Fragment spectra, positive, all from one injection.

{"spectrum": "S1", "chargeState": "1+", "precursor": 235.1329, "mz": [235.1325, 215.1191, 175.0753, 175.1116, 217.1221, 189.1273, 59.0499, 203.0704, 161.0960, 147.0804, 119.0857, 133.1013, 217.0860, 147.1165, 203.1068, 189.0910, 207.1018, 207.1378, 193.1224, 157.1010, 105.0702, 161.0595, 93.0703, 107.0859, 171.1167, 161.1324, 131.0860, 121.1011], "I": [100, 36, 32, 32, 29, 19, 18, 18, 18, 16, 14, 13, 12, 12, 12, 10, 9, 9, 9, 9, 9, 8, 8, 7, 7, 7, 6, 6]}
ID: Losses from the precursor: H2O to 217.1221, CH4O to 203.1068, CH2O2 to 189.1273, C2H4O2 to 175.1116. Ion formula C14H19O3+; adduct and structure open. Retention time: 6.9 min.

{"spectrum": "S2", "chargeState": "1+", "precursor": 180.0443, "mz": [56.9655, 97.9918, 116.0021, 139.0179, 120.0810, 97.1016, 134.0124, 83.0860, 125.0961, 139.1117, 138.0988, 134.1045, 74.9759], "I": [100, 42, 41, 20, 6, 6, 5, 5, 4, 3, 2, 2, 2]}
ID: Probably not a sample metabolite as such: calcium adduct ion, CaC6H10N3O+. Retention time: 6.9 min.

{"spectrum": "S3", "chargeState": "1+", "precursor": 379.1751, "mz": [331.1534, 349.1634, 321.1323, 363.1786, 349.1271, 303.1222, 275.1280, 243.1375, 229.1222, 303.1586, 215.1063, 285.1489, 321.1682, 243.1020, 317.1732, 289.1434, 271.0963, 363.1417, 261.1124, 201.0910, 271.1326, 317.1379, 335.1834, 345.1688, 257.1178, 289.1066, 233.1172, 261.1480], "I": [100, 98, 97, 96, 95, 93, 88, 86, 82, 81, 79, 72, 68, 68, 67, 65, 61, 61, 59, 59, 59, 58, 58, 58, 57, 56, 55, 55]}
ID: Losses from the precursor: C6H10O4 to 233.1172. Likely formula C20H26O7 ([M+H]+, ion C20H27O7+). Retention time: 7.5 min.

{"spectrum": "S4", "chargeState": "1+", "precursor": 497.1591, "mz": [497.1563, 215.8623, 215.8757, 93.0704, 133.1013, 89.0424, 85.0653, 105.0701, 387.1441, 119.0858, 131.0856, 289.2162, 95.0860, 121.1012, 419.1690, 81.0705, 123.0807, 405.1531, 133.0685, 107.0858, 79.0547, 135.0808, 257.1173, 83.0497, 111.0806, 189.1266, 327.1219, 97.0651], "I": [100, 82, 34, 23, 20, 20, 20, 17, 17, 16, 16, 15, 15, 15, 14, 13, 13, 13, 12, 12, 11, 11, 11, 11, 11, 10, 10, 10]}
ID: By mass alone: 133.1013 C10H13+, 119.0858 C9H11+, 105.0701 C8H9+, 93.0704 C7H9+, 85.0653 C5H9O+. No confident formula. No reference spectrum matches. Retention time: 7.4 min.

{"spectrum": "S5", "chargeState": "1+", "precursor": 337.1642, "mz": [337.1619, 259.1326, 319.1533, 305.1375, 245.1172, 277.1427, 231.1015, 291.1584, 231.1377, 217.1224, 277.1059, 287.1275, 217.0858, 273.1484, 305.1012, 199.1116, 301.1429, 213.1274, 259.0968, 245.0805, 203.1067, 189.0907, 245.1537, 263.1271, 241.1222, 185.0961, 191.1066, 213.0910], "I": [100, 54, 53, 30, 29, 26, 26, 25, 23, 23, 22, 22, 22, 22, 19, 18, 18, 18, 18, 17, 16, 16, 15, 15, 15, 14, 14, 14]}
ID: Losses from the precursor: H2O to 319.1533, CH2O2 to 291.1584, C2H4O2 to 277.1427, CH2O2 + H2O to 273.1484. No confident formula. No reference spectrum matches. Retention time: 7.0 min.

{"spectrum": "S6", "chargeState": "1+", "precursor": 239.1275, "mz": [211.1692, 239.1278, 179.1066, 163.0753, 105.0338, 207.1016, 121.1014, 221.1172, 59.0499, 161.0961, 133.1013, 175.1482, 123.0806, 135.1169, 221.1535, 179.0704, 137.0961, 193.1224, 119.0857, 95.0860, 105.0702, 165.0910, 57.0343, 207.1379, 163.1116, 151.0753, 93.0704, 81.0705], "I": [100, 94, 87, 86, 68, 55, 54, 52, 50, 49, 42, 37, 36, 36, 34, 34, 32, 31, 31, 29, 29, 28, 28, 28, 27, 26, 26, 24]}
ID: Losses from the precursor: H2O to 221.1172, CH4O to 207.1016, CH2O2 to 193.1224, C2H4O2 to 179.1066. Likely formula C13H18O4 ([M+H]+, ion C13H19O4+). Class: Benzene and substituted derivatives. Retention time: 7.3 min.

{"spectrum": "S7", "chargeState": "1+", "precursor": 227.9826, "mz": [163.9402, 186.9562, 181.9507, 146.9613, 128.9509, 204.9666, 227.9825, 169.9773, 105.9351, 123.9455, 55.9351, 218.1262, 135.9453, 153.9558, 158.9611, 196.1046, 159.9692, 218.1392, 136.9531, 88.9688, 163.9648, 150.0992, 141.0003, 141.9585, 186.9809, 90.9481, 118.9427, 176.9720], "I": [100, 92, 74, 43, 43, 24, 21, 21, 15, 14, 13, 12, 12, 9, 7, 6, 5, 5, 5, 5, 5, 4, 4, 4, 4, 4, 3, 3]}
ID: Reads as inorganic or metal-containing ion. Retention time: 7.5 min.

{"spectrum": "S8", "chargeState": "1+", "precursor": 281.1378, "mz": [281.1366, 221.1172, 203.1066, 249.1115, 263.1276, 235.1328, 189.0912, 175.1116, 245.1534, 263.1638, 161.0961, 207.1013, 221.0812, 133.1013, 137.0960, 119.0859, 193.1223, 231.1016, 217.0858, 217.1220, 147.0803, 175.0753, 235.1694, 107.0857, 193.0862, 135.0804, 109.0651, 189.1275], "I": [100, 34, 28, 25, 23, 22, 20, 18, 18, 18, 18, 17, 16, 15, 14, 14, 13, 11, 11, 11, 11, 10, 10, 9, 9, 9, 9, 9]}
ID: Losses from the precursor: H2O to 263.1276, CH4O to 249.1115, CH2O2 to 235.1328, C2H4O2 to 221.1172. By mass alone: 161.0961 C11H13O+, 147.0803 C10H11O+, 137.0960 C9H13O+, 133.1013 C10H13+, 119.0859 C9H11+. No confident formula. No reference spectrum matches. Retention time: 6.8 min.

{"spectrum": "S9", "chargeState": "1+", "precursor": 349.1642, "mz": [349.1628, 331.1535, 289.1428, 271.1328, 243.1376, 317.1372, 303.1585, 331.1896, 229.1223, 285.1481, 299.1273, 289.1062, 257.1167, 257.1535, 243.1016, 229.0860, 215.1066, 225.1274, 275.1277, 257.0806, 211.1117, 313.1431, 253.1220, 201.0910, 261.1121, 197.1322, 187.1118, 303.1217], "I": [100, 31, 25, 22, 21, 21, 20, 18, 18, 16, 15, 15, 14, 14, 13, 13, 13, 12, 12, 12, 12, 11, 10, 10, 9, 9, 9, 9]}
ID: Losses from the precursor: H2O to 331.1535, CH2O2 to 303.1585, C2H4O2 to 289.1428, CH2O2 + H2O to 285.1481. No confident formula. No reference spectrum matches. Retention time: 7.2 min.

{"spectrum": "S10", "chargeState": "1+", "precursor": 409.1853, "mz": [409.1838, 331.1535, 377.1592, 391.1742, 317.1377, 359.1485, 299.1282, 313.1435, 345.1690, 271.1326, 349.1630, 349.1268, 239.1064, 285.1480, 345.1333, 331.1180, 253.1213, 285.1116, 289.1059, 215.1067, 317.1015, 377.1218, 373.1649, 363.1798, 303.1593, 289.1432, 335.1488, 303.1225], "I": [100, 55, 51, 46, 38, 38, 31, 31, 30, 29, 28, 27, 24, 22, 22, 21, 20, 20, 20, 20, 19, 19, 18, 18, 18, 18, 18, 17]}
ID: Losses from the precursor: CH4O to 377.1592, 2 H2O to 373.1649, CH2O2 to 363.1798, CH2O2 + H2O to 345.1690. No confident formula. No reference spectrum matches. Retention time: 7.3 min.

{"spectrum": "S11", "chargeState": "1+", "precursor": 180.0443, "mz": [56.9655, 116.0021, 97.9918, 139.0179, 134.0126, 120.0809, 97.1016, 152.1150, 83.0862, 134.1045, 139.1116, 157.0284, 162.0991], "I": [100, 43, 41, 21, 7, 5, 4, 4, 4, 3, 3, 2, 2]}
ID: Probably not a sample metabolite as such: calcium adduct ion, CaC6H10N3O+. Retention time: 7.3 min.

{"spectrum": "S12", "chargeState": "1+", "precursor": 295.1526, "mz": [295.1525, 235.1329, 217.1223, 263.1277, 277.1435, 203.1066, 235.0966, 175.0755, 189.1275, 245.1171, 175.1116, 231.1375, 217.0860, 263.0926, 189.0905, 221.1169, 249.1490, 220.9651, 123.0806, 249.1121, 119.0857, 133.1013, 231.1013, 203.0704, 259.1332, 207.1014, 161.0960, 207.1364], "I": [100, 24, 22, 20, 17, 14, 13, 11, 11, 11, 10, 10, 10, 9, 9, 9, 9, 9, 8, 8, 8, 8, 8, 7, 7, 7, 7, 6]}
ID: Losses from the precursor: H2O to 277.1435, CH4O to 263.1277, C2H4O2 to 235.1329, CH2O2 + H2O to 231.1375. By mass alone: 161.0960 C11H13O+, 133.1013 C10H13+, 123.0806 C8H11O+, 119.0857 C9H11+. No confident formula. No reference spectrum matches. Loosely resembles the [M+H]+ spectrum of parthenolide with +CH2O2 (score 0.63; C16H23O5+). Retention time: 7.3 min.

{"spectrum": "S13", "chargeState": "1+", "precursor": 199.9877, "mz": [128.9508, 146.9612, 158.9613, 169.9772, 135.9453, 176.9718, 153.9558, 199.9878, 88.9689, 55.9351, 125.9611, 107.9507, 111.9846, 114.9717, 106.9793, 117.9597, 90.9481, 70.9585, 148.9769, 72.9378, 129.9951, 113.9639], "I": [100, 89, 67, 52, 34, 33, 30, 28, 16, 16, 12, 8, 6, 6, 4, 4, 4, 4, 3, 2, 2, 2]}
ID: Reads as inorganic or metal-containing ion. Retention time: 6.9 min.

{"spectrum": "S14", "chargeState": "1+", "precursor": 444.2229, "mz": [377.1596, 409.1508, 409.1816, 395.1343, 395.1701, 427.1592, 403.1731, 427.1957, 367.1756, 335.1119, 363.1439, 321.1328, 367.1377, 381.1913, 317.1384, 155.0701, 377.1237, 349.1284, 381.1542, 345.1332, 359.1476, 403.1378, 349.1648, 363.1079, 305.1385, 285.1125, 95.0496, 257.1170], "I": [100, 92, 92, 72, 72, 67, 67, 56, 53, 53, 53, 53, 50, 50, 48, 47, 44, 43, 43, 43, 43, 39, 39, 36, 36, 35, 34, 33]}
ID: Ion formula C21H34NO9+; adduct and structure open. This scan alone may not settle the call. Retention time: 7.2 min.

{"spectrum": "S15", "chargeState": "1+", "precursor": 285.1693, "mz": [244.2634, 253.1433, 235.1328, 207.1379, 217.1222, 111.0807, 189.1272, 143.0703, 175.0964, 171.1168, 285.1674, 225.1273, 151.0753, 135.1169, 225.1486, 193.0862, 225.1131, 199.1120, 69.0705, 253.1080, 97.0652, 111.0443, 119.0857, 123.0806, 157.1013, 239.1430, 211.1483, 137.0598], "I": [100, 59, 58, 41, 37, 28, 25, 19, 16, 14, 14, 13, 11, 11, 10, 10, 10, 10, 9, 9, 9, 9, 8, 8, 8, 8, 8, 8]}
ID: Losses from the precursor: CH4O to 253.1433, C2H4O2 to 225.1486. Ion formula C15H25O5+; adduct and structure open. Retention time: 7.5 min.

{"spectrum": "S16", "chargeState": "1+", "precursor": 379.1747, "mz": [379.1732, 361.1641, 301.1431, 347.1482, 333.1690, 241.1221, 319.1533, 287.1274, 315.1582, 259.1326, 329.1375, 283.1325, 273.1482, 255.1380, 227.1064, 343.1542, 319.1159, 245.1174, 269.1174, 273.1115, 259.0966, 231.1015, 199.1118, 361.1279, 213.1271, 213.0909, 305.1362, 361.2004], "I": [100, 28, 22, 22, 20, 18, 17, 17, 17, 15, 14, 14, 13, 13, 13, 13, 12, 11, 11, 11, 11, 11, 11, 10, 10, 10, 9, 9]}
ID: Losses from the precursor: H2O to 361.1641, 2 H2O to 343.1542, CH2O2 to 333.1690, C2H4O2 to 319.1533. No confident formula. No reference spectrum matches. Retention time: 7.1 min.

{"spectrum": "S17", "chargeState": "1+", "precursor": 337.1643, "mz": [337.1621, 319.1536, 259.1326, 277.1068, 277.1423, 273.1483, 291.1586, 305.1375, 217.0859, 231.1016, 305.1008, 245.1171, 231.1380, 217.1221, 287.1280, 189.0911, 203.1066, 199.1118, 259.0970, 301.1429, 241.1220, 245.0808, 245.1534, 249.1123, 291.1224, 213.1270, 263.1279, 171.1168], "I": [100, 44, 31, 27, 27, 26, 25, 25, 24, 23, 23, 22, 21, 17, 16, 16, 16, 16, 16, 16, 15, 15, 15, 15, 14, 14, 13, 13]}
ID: Losses from the precursor: H2O to 319.1536, 2 H2O to 301.1429, CH2O2 to 291.1586, CH2O2 + H2O to 273.1483. By mass alone: 171.1168 C13H15+. No confident formula. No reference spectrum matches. Retention time: 6.8 min.

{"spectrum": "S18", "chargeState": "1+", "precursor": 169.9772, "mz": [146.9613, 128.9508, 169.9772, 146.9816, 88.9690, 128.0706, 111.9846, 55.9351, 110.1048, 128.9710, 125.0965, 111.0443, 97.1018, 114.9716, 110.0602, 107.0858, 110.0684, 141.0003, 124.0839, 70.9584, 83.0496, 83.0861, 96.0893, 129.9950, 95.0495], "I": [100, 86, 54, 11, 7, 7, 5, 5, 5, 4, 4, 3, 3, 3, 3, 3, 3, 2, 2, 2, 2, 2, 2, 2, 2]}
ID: Reads as inorganic or metal-containing ion. Retention time: 7.4 min.

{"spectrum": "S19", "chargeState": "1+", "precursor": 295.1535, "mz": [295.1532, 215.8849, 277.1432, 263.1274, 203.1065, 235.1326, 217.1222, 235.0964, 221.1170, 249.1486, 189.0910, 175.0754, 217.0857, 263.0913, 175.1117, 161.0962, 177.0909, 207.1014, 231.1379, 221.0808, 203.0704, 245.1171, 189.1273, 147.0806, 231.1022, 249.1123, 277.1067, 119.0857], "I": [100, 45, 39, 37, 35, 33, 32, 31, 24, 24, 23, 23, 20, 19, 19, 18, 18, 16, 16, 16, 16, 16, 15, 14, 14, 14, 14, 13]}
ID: Losses from the precursor: H2O to 277.1432, CH4O to 263.1274, CH2O2 to 249.1486, C2H4O2 to 235.1326. Likely formula C16H22O5 ([M+H]+, ion C16H23O5+). Retention time: 6.8 min.

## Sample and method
Source given for the study: environmental samples
Extract: PPL solid-phase extraction
Method: laboratory 8
Material: algae extract 5% in marine DOM
Dataset: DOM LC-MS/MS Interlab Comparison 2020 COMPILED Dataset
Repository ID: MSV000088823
